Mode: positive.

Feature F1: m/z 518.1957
[70.065  0.243 C4H8N+; 72.081  0.539 C4H10N+; 84.081  0.166 C5H10N+; 86.097  0.296 C5H12N+; 110.071  0.078 C5H8N3+; 116.071  0.093 C5H10NO2+; 146.060  0.140 C9H8NO+; 147.044  1.000 C9H7O2+; 148.048  0.080; 151.039  0.119 C8H7O3+; 177.055  0.179 C10H9O3+; 203.118  0.113 C12H15N2O+; 204.102  0.852 C12H14NO2+; 205.105  0.109; 275.175  0.210 C16H23N2O2+; 284.059  0.072 C12H14NO5S+; 292.202  0.400 C16H26N3O2+; 293.204  0.088; 372.157  0.167; 438.239  0.282 C25H32N3O4+ (SO3 lost); 439.243  0.080; 518.194  0.205 C25H32N3O7S+ precursor]
C25H32N3O7S+; most likely C25H31N3O7S as [M+H]+. No structure assigned. Elutes at 2.4 min.

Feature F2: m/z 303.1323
[60.045  0.101 C2H6NO+; 70.066  0.390 C4H8N+; 72.081  0.413 C4H10N+; 84.045  0.130 C4H6NO+; 84.081  0.671 C5H10N+; 85.028  0.087 C4H5O2+; 86.097  1.000 C5H12N+; 110.071  0.091; 114.066  0.226; 116.071  0.290 C5H10NO2+ (C11H9NO2 lost); 129.102  0.230 C6H13N2O+ (C10H6O3 lost); 130.086  0.256 C6H12NO2+ (C10H7NO2 lost); 137.060  0.083 C8H9O2+ (C8H10N2O2 lost); 147.112  0.091; 156.011  0.082; 158.117  0.701; 184.006  0.083; 185.092  0.255 C8H13N2O3+ (C8H6O lost); 243.170  0.440; 244.027  0.622; 285.123  0.473 C16H17N2O3+ (H2O lost); 286.037  0.293]
Tentative composition C16H19N2O4+. This scan alone may not settle the call. Elutes at 1.3 min.

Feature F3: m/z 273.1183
[70.065  0.562 C4H8N+; 84.045  0.226 C4H6NO+ (C6H11N3O4 lost); 84.081  0.154 C5H10N+ (C5H7N3O5 lost); 97.028  0.703 C5H5O2+ (C5H12N4O3 lost); 109.028  0.155 C6H5O2+ (C4H12N4O3 lost); 114.055  0.150 C5H8NO2+ (C5H9N3O3 lost); 114.066  0.178 C4H8N3O+ (C6H9NO4 lost); 116.071  0.264 C5H10NO2+ (C5H7N3O3 lost); 130.050  1.000 C5H8NO3+ (C5H9N3O2 lost); 142.050  0.248 C6H8NO3+ (C4H9N3O2 lost); 158.056  0.226 C5H8N3O3+ (C5H9NO2 lost); 160.133  0.114; 164.071  0.112 C9H10NO2+ (CH7N3O3 lost); 192.065  0.204; 208.060  0.096; 210.090  0.153; 226.070  0.172; 228.098  0.163 C9H14N3O4+ (CH3NO lost); 238.071  0.528; 254.101  0.113 C10H14N4O4+•; 256.082  0.208; 273.117  0.366 C10H17N4O5+ precursor]
Tentative composition C10H17N4O5+. This scan alone may not settle the call. Elutes at 0.3 min.

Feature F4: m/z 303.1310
[67.055  0.182 C5H7+; 69.070  0.136 C5H9+; 81.070  0.203 C6H9+; 84.081  0.182 C5H10N+; 93.070  0.176 C7H9+; 95.085  0.204 C7H11+; 105.070  0.117 C8H9+ (C6H11N2NaO4 lost); 107.086  0.161 C8H11+ (C6H9N2NaO4 lost); 109.101  0.187 C8H13+ (C6H7N2NaO4 lost); 110.071  0.568; 119.086  0.148 C9H11+ (C5H9N2NaO4 lost); 121.101  0.122 C9H13+ (C5H7N2NaO4 lost); 137.060  0.222 C8H9O2+ (C6H11N2NaO2 lost); 147.071  0.261; 156.077  0.356; 180.102  0.142 C10H14NO2+ (C4H6NNaO2 lost); 215.116  0.194 C11H16N2NaO+ (C3H4O3 lost); 256.095  0.166 C13H15NNaO3+ (CH5NO lost); 257.129  0.158; 258.112  0.131; 275.124  0.186; 303.132  1.000 C14H20N2NaO4+ precursor]
Tentative composition C14H20N2NaO4+. The call may need more than this one scan. Elutes at 2.8 min.

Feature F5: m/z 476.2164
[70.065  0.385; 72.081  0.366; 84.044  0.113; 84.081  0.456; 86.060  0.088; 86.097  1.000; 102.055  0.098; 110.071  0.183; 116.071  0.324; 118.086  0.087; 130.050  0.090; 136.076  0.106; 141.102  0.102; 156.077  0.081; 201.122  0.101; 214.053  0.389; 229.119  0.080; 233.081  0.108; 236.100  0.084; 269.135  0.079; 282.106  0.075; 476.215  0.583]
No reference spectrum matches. Formula: undetermined. Low-mass fragments fit 141.102 C7H13N2O+, 130.050 C5H8NO3+, 118.086 C5H12NO2+, 116.071 C5H10NO2+, 102.055 C4H8NO2+, 86.097 C5H12N+, 86.060 C4H8NO+, 84.081 C5H10N+, 84.044 C4H6NO+, 72.081 C4H10N+, 70.065 C4H8N+. Commonly read as 86.097 (leucine or isoleucine immonium), 84.081 (lysine or pipecolate immonium), 70.065 (proline immonium), though other structures fit. Elutes at 1.5 min.

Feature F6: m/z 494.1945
[70.065  0.046 C4H8N+; 72.081  0.032; 84.044  0.219 C4H6NO+; 84.081  0.075 C5H10N+; 96.045  0.043 C5H6NO+; 98.060  0.056 C5H8NO+; 102.055  0.174 C4H8NO2+; 110.072  0.037; 116.071  0.188 C5H10NO2+; 126.055  0.385 C6H8NO2+; 130.050  0.162 C5H8NO3+; 138.055  0.980 C7H8NO2+; 139.058  0.069; 144.066  0.282 C6H10NO3+; 148.060  1.000 C5H10NO4+; 149.064  0.032; 168.065  0.256 C8H10NO3+; 186.076  0.183 C8H12NO4+; 291.118  0.133 C11H19N2O7+; 301.139  0.176 C13H21N2O6+ (C6H11NO6 lost); 302.143  0.032; 329.135  0.101 C14H21N2O7+ (C5H11NO5 lost)]
[M+H]+ of C19H31N3O12; a weak lead is CC(=O)NC1C(O)OC(CO)C(O)C1OC(C)C(=O)NC(C)C(=O)NC(CCC(=O)O)C(=O)O or something close to it. Elutes at 0.5 min.
Possible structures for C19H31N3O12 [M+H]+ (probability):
CC(=O)NC1C(O)OC(CO)C(O)C1OC(C)C(=O)NC(C)C(=O)NC(CCC(=O)O)C(=O)O 59%
none of these 41%

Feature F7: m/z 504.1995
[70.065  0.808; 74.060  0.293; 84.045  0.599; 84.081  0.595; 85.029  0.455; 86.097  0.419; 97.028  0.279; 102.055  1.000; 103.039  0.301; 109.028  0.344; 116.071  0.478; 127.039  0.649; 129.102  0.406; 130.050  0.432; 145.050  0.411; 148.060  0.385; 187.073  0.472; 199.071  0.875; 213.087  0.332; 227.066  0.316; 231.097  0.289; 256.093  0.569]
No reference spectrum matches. Formula: undetermined. Low-mass fragments fit 130.050 C5H8NO3+, 127.039 C6H7O3+, 116.071 C5H10NO2+, 103.039 C4H7O3+, 102.055 C4H8NO2+, 86.097 C5H12N+, 85.029 C4H5O2+, 84.081 C5H10N+, 84.045 C4H6NO+, 74.060 C3H8NO+, 70.065 C4H8N+. Commonly read as 86.097 (leucine or isoleucine immonium), 84.081 (lysine or pipecolate immonium), 84.045 (glutamate or glutamine fragment), though other structures fit. Elutes at 0.4 min.

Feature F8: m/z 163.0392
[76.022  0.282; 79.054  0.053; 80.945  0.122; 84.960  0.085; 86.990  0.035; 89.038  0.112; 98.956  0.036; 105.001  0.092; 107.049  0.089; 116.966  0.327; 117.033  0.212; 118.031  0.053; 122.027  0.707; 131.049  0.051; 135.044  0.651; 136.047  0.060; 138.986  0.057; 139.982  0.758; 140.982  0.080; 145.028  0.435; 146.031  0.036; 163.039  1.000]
Ion formula C9H7O3+; adduct and structure open. Elutes at 2.3 min.

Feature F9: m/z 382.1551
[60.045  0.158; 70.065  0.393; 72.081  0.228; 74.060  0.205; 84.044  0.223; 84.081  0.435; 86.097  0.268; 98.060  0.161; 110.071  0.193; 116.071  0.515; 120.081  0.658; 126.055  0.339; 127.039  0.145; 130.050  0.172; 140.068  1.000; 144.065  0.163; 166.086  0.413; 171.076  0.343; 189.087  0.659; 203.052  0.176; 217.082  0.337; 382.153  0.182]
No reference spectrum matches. Formula: undetermined. Low-mass fragments fit 144.065 C6H10NO3+, 130.050 C5H8NO3+, 127.039 C6H7O3+, 120.081 C8H10N+, 116.071 C5H10NO2+, 86.097 C5H12N+, 84.081 C5H10N+, 84.044 C4H6NO+, 74.060 C3H8NO+, 72.081 C4H10N+, 70.065 C4H8N+, 60.045 C2H6NO+. Commonly read as 120.081 (phenylalanine immonium), 86.097 (leucine or isoleucine immonium), 84.081 (lysine or pipecolate immonium), though other structures fit. Elutes at 1.4 min.

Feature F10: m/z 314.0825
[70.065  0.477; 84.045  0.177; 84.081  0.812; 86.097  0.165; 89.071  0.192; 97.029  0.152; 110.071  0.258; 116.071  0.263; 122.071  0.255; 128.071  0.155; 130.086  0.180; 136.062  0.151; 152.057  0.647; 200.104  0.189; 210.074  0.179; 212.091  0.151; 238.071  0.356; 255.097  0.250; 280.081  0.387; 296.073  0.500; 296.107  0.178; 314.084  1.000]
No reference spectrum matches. Formula: undetermined. Neutral losses: H2O to 296.073. Low-mass fragments fit 116.071 C5H10NO2+, 97.029 C5H5O2+, 89.071 C3H9N2O+, 86.097 C5H12N+, 84.081 C5H10N+, 84.045 C4H6NO+, 70.065 C4H8N+. Commonly read as 86.097 (leucine or isoleucine immonium), 84.081 (lysine or pipecolate immonium), 84.045 (glutamate or glutamine fragment), though other structures fit. Elutes at 0.4 min.

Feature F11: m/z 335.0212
[81.070  0.024; 84.081  0.026; 86.097  0.024; 146.060  0.023; 214.122  0.023; 255.065  1.000 C15H11O4+ (SO3 lost); 256.068  0.179; 263.164  0.024; 274.147  0.025; 335.022  0.118 C15H11O7S+ precursor]
Tentative composition C15H11O7S+. Elutes at 2.7 min.
Possible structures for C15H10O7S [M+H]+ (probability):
(5-hydroxy-4-oxo-2-phenylchromen-7-yl) hydrogen sulfate, O=c1cc(-c2ccccc2)oc2cc(OS(=O)(=O)O)cc(O)c12 6%
(7-hydroxy-4-oxo-2-phenylchromen-5-yl) hydrogen sulfate, O=c1cc(-c2ccccc2)oc2cc(O)cc(OS(=O)(=O)O)c12 4%
none of these 90%

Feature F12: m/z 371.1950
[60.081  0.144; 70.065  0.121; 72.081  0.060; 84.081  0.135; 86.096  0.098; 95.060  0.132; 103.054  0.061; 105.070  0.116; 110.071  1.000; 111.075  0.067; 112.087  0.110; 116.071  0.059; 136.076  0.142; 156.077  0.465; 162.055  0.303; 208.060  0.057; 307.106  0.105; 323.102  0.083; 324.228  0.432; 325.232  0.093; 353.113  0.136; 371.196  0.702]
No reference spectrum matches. Formula: undetermined. Low-mass fragments fit 116.071 C5H10NO2+, 105.070 C8H9+, 103.054 C8H7+, 95.060 C5H7N2+, 86.096 C5H12N+, 84.081 C5H10N+, 72.081 C4H10N+, 70.065 C4H8N+, 60.081 C3H10N+. Elutes at 2.0 min.

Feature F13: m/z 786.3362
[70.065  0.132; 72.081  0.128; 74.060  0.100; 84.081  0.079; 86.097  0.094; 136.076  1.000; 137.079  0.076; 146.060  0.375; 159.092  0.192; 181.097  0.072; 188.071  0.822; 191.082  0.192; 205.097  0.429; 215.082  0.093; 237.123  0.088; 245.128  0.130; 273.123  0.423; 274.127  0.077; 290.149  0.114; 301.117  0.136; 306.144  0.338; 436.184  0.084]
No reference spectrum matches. Formula: undetermined. Low-mass fragments fit 159.092 C10H11N2+, 86.097 C5H12N+, 84.081 C5H10N+, 74.060 C3H8NO+, 72.081 C4H10N+, 70.065 C4H8N+. Commonly read as 159.092 (tryptophan immonium), though other structures fit. Elutes at 2.7 min.

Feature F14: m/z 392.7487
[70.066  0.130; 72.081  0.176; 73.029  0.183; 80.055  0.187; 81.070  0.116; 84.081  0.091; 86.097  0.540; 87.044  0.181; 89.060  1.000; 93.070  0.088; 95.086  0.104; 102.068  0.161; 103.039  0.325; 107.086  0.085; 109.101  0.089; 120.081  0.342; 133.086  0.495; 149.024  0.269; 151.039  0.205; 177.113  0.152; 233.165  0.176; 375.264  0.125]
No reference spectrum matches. Formula: undetermined. Low-mass fragments fit 120.081 C8H10N+, 109.101 C8H13+, 107.086 C8H11+, 103.039 C4H7O3+, 95.086 C7H11+, 93.070 C7H9+, 89.060 C4H9O2+, 87.044 C4H7O2+, 86.097 C5H12N+, 84.081 C5H10N+, 81.070 C6H9+, 73.029 C3H5O2+, 72.081 C4H10N+, 70.066 C4H8N+. Commonly read as 120.081 (phenylalanine immonium), 89.060 (polyethylene glycol unit), 86.097 (leucine or isoleucine immonium), though other structures fit. Elutes at 2.8 min.

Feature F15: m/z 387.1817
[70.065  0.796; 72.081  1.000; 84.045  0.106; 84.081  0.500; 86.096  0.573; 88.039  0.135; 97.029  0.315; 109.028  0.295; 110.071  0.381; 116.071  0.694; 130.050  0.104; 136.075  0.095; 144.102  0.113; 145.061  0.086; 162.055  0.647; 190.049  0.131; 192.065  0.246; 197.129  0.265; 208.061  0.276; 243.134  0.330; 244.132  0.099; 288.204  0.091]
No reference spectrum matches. Formula: undetermined. Low-mass fragments fit 130.050 C5H8NO3+, 116.071 C5H10NO2+, 109.028 C6H5O2+, 97.029 C5H5O2+, 88.039 C3H6NO2+, 86.096 C5H12N+, 84.081 C5H10N+, 84.045 C4H6NO+, 72.081 C4H10N+, 70.065 C4H8N+. Commonly read as 86.096 (leucine or isoleucine immonium), 84.081 (lysine or pipecolate immonium), 70.065 (proline immonium), though other structures fit. Elutes at 1.3 min.

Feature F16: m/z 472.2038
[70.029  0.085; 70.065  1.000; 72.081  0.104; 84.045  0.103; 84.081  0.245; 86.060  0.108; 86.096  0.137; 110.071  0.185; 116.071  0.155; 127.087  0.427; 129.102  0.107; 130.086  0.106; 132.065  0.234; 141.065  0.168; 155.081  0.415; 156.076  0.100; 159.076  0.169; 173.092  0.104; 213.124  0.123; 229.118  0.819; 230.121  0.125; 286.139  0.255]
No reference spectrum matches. Formula: undetermined. Low-mass fragments fit 173.092 C7H13N2O3+, 159.076 C6H11N2O3+, 141.065 C6H9N2O2+, 132.065 C5H10NO3+, 116.071 C5H10NO2+, 110.071 C5H8N3+, 86.096 C5H12N+, 86.060 C4H8NO+, 84.081 C5H10N+, 84.045 C4H6NO+, 72.081 C4H10N+, 70.065 C4H8N+, 70.029 C3H4NO+. Commonly read as 110.071 (histidine immonium), 84.081 (lysine or pipecolate immonium), 70.065 (proline immonium), though other structures fit. Elutes at 0.5 min.

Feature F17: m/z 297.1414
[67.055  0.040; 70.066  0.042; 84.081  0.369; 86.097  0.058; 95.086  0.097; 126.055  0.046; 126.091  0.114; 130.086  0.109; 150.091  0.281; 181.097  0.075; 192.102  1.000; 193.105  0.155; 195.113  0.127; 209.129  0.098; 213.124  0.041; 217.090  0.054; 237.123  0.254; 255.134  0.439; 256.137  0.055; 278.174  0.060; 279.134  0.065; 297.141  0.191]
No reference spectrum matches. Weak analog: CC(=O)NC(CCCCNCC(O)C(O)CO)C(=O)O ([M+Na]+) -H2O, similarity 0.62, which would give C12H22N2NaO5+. Ranked ion formulas (unconfirmed): C12H22N2NaO5+, score 0.17. Low-mass fragments fit 130.086 C6H12NO2+, 126.091 C7H12NO+, 95.086 C7H11+, 86.097 C5H12N+, 84.081 C5H10N+. Commonly read as 84.081 (lysine or pipecolate immonium), though other structures fit. Elutes at 2.7 min.

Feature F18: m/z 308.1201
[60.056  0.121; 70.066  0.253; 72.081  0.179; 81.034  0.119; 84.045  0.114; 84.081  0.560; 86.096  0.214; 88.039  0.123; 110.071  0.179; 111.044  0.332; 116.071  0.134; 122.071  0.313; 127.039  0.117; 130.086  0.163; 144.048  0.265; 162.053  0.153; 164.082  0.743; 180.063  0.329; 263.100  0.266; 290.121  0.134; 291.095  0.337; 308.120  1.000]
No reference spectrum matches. Formula: undetermined. Low-mass fragments fit 127.039 C6H7O3+, 116.071 C5H10NO2+, 88.039 C3H6NO2+, 86.096 C5H12N+, 84.081 C5H10N+, 84.045 C4H6NO+, 81.034 C5H5O+, 72.081 C4H10N+, 70.066 C4H8N+. Commonly read as 86.096 (leucine or isoleucine immonium), 84.081 (lysine or pipecolate immonium), 84.045 (glutamate or glutamine fragment), though other structures fit. Elutes at 0.5 min.

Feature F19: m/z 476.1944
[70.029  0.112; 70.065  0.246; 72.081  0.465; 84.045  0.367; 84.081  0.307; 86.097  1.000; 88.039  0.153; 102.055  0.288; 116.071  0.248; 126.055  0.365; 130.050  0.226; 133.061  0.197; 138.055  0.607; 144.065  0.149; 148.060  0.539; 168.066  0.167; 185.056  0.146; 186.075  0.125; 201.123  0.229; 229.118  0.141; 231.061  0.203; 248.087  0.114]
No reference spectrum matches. Formula: undetermined. Low-mass fragments fit 168.066 C8H10NO3+, 144.065 C6H10NO3+, 130.050 C5H8NO3+, 116.071 C5H10NO2+, 102.055 C4H8NO2+, 88.039 C3H6NO2+, 86.097 C5H12N+, 84.081 C5H10N+, 84.045 C4H6NO+, 72.081 C4H10N+, 70.065 C4H8N+, 70.029 C3H4NO+. Commonly read as 86.097 (leucine or isoleucine immonium), 84.081 (lysine or pipecolate immonium), 84.045 (glutamate or glutamine fragment), though other structures fit. Elutes at 0.5 min.

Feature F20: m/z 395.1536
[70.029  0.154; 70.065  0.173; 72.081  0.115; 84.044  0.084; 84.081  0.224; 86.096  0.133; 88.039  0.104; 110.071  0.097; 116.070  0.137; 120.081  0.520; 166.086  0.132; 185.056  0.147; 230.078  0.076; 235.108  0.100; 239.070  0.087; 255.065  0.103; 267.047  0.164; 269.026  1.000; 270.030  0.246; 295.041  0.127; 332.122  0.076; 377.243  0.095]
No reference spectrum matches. Formula: undetermined. Low-mass fragments fit 120.081 C8H10N+, 116.070 C5H10NO2+, 110.071 C5H8N3+, 88.039 C3H6NO2+, 86.096 C5H12N+, 84.081 C5H10N+, 84.044 C4H6NO+, 72.081 C4H10N+, 70.065 C4H8N+, 70.029 C3H4NO+. Commonly read as 120.081 (phenylalanine immonium), 84.081 (lysine or pipecolate immonium), 70.065 (proline immonium), though other structures fit. Elutes at 1.4 min.

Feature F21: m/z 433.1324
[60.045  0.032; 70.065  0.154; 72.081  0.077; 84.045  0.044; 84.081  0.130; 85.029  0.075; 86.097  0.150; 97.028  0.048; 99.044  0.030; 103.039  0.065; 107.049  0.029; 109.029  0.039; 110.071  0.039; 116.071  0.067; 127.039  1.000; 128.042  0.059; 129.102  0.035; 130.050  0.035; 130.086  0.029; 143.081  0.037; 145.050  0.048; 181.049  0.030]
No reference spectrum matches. Formula: undetermined. Low-mass fragments fit 116.071 C5H10NO2+, 103.039 C4H7O3+, 86.097 C5H12N+, 85.029 C4H5O2+, 84.081 C5H10N+, 72.081 C4H10N+, 70.065 C4H8N+. Commonly read as 70.065 (proline immonium), though other structures fit. Elutes at 1.9 min.

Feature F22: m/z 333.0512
[70.065  0.238 C4H8N+; 72.081  0.129 C4H10N+; 84.081  0.308 C5H10N+; 86.097  0.405; 108.042  0.537 C4H7NNaO+; 152.032  0.291 C5H7NNaO3+ (C8H7NO2S lost); 153.993  0.840 C4H5NNaO2S+ (C9H9NO3 lost); 171.091  0.286 C11H11N2+ (C2H3NaO5S lost); 196.004  0.218; 202.015  0.127 C5H9NNaO4S+ (C8H5NO lost); 211.084  0.839 C11H12N2NaO+ (C2H2O4S lost); 212.087  0.146; 225.076  0.352 C11H13O5+ (C2HN2NaS lost); 229.041  0.199 C10H10N2NaOS+ (C3H4O4 lost); 240.169  0.126; 247.051  0.597 C10H12N2NaO2S+ (C3H2O3 lost); 259.119  0.474; 271.051  0.507 C12H12N2NaO2S+ (CH2O3 lost); 289.060  0.173 C12H14N2NaO3S+ (CO2 lost); 291.145  1.000; 292.149  0.171; 302.124  0.477]
C13H14N2NaO5S+; most likely C13H14N2O5S as [M+Na]+. No structure assigned. Another ion of the same compound would help confirm this. Elutes at 2.3 min.

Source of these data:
Organism: Mus musculus
MS platform: Q Exactive
Study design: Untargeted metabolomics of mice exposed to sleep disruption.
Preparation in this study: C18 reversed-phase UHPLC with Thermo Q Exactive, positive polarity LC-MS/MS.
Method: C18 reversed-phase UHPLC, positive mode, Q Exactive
Strain: C57BL/6N
Treatment: sleep disruption (group not specified)
Dataset: ONR MouseStudy
Tags: Sleep disruption
Repository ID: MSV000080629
